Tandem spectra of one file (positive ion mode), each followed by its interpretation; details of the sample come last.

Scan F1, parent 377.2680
(81.0702, 4) [C6H9+] (95.0857, 4) [C7H11+] (109.1013, 3) (151.0756, 100) [C9H11O2+] (152.0788, 10) (177.0911, 3) (191.1068, 30) [C12H15O2+ (C11H22O2 lost)] (192.1107, 5) (205.1227, 7) [C13H17O2+ (C10H20O2 lost)] (335.1653, 4) (337.1824, 12) (355.1946, 4) (359.2586, 7) [C23H35O3+ (H2O lost)] (377.2665, 56) [C23H37O4+ (precursor)].
-> [M+H]+ of C23H36O4; best candidate, uncertain: 9'-Carboxy-gamma-chromanol, Cc1c(O)cc2c(c1C)OC(C)(CCCC(C)CCCC(C)C(=O)O)CC2. Likely class: Benzopyrans. RT = 5.4 min.
Structure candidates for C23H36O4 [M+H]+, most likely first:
  9'-Carboxy-gamma-chromanol, Cc1c(O)cc2c(c1C)OC(C)(CCCC(C)CCCC(C)C(=O)O)CC2 0.68
  none of these 0.32

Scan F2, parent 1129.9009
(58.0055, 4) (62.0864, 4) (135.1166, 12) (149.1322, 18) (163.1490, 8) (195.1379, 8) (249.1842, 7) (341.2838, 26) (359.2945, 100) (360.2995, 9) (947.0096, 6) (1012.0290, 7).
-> Small ions: 163.1490 C12H19+, 149.1322 C11H17+, 135.1166 C10H15+. RT = 5.4 min

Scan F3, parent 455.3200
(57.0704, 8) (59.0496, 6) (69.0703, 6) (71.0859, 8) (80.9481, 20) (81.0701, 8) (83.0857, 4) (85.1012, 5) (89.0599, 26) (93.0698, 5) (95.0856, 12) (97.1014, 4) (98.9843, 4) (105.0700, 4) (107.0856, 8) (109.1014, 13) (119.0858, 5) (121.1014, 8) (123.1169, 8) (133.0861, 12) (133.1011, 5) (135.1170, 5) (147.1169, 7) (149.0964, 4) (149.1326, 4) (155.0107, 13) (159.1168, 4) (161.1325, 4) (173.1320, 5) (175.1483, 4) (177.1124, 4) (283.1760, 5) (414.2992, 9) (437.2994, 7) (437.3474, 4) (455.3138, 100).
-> Small ions: 161.1325 C12H17+, 159.1168 C12H15+, 149.1326 C11H17+, 147.1169 C11H15+, 135.1170 C10H15+, 133.1011 C10H13+, 123.1169 C9H15+, 121.1014 C9H13+, 119.0858 C9H11+, 109.1014 C8H13+, 107.0856 C8H11+, 105.0700 C8H9+, 97.1014 C7H13+, 95.0856 C7H11+, 93.0698 C7H9+, 89.0599 C4H9O2+, 85.1012 C6H13+, 83.0857 C6H11+, 81.0701 C6H9+, 71.0859 C5H11+, 69.0703 C5H9+, 59.0496 C3H7O+, 57.0704 C4H9+. RT = 5.4 min

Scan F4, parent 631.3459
(57.0340, 7) [C3H5O+] (69.0339, 4) (81.0337, 17) [C5H5O+] (83.0858, 4) [C6H11+] (85.0286, 6) [C4H5O2+] (97.0285, 7) [C5H5O2+] (97.1013, 5) [C7H13+] (98.9843, 100) (99.0442, 6) [C5H7O2+] (109.0285, 74) [C6H5O2+] (110.0319, 4) (127.0391, 24) [C6H7O3+] (140.9948, 4) (155.0105, 40) (171.0055, 15) (173.0212, 28) [C8H6NaO3+] (183.0055, 9) (207.0055, 77) (208.0089, 4) (225.0161, 6) [C11H6NaO4+] (243.0265, 18) [C11H8NaO5+] (245.0423, 5) [C11H10NaO5+] (263.0317, 5) (281.0417, 30) (299.0526, 5) [C14H12NaO6+] (317.0632, 32) [C14H14NaO7+] (318.0658, 3) (447.3478, 3).
-> Tentative composition C33H52NaO10+. Another ion of the same compound would help confirm this. RT = 5.4 min

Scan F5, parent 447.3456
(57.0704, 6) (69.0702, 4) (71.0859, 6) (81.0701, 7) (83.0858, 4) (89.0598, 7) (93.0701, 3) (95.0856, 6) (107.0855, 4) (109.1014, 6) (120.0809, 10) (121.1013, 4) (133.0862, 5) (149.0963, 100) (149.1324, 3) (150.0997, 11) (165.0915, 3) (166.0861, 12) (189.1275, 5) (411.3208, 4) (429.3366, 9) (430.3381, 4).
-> Candidate ion formulas, none certain: C23H47N2O6+ (95% of fragment height). Top candidate: [M+H]+ of C23H46N2O6. Assuming C23H47N2O6+: fragments: 411.3208 C23H43N2O4+, 189.1275 C13H17O+, 166.0861 C9H12NO2+, 149.0963 C10H13O+, 121.1013 C9H13+, 120.0809 C8H10N+, 109.1014 C8H13+, 107.0855 C8H11+, 95.0856 C7H11+, 83.0858 C6H11+, 81.0701 C6H9+, 71.0859 C5H11+, 69.0702 C5H9+, 57.0704 C4H9+. RT = 5.4 min

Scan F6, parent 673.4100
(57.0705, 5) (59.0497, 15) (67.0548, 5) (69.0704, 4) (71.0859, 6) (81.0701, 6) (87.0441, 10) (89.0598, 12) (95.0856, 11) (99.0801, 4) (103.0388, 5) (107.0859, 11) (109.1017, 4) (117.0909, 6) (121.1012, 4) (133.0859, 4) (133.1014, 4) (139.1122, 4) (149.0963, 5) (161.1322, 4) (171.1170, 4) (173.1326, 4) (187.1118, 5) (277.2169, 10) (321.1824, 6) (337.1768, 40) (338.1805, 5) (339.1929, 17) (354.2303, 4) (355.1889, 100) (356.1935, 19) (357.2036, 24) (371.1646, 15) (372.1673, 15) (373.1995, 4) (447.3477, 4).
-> Small ions: 107.0859 C8H11+, 95.0856 C7H11+, 89.0598 C4H9O2+, 87.0441 C4H7O2+, 81.0701 C6H9+, 71.0859 C5H11+, 59.0497 C3H7O+, 57.0705 C4H9+. RT = 5.4 min

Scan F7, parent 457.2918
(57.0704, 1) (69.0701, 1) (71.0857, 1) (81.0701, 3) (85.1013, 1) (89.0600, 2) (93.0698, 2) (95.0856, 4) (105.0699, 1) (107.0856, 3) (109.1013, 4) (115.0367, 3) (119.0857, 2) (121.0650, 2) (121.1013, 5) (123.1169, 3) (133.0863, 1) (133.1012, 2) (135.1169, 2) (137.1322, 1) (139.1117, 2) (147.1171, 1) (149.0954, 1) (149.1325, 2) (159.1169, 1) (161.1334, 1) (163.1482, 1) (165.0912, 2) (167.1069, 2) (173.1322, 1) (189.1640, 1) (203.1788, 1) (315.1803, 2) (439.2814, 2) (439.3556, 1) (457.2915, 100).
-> Losses from the precursor: H2O to 439.2814. Candidate ion formulas, none certain: C23H41N2O7+ (95% of fragment height). Top candidate: [M+H]+ of C23H40N2O7. Assuming C23H41N2O7+: main product ions: 439.2814 C23H39N2O6+, 315.1803 C16H27O6+, 203.1788 C15H23+, 189.1640 C14H21+, 173.1322 C13H17+, 167.1069 C10H15O2+, 165.0912 C10H13O2+, 163.1482 C12H19+, 161.1334 C12H17+, 159.1169 C12H15+, 149.1325 C11H17+, 149.0954 C10H13O+, 147.1171 C11H15+, 139.1117 C9H15O+, 137.1322 C10H17+, 135.1169 C10H15+, 133.1012 C10H13+, 133.0863 C6H13O3+, 123.1169 C9H15+, 121.1013 C9H13+, 121.0650 C8H9O+, 119.0857 C9H11+, 109.1013 C8H13+, 107.0856 C8H11+, 105.0699 C8H9+, 95.0856 C7H11+, 93.0698 C7H9+, 89.0600 C4H9O2+, 85.1013 C6H13+, 81.0701 C6H9+, 71.0857 C5H11+, 69.0701 C5H9+, 57.0704 C4H9+. RT = 5.4 min

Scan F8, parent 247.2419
(55.0547, 4) (57.0705, 5) [C4H9+ (C14H22 lost)] (67.0546, 17) [C5H7+ (C13H24 lost)] (69.0703, 10) [C5H9+ (C13H22 lost)] (71.0859, 3) (79.0545, 10) [C6H7+ (C12H24 lost)] (81.0701, 30) [C6H9+ (C12H22 lost)] (83.0857, 8) [C6H11+ (C12H20 lost)] (93.0700, 22) [C7H9+ (C11H22 lost)] (95.0856, 31) [C7H11+ (C11H20 lost)] (97.1013, 6) [C7H13+ (C11H18 lost)] (107.0856, 24) [C8H11+ (C10H20 lost)] (109.1013, 20) [C8H13+ (C10H18 lost)] (121.1012, 43) [C9H13+ (C9H18 lost)] (122.1044, 4) (123.1168, 10) [C9H15+ (C9H16 lost)] (124.0870, 100) (125.0906, 6) (135.1169, 41) [C10H15+ (C8H16 lost)] (136.1202, 5) (137.1325, 5) [C10H17+ (C8H14 lost)] (148.0870, 3) (149.1326, 32) [C11H17+ (C7H14 lost)] (150.1359, 3) (151.1481, 4) (163.1483, 20) [C12H19+ (C6H12 lost)] (165.1637, 6) [C12H21+ (C6H10 lost)] (177.1639, 14) [C13H21+ (C5H10 lost)] (191.1794, 9) [C14H23+ (C4H8 lost)] (205.1958, 3) (247.2420, 85) [C18H31+ (precursor)].
-> The ion is C18H31+. RT = 5.4 min.
Structure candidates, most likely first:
  octadeca-7,9,12-trien-6-ol, CCCCCC=CCC=CC=CC(O)CCCCC as [M+H-H2O]+ 0.16
  octadeca-9,12,15-trien-8-ol, CCC=CCC=CCC=CC(O)CCCCCCC as [M+H-H2O]+ 0.08
  octadeca-3,6,9,12-tetraene, CCC=CCC=CCC=CCC=CCCCCC as [M+H]+ 0.06
  none of these 0.70

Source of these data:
Organism or sample type: Rattus norvegicus
Acquired on: Q Exactive
Study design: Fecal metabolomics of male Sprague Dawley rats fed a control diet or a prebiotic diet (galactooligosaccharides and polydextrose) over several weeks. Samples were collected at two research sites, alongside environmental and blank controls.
Sample metadata: material: feces
Title: ONR RatStudy
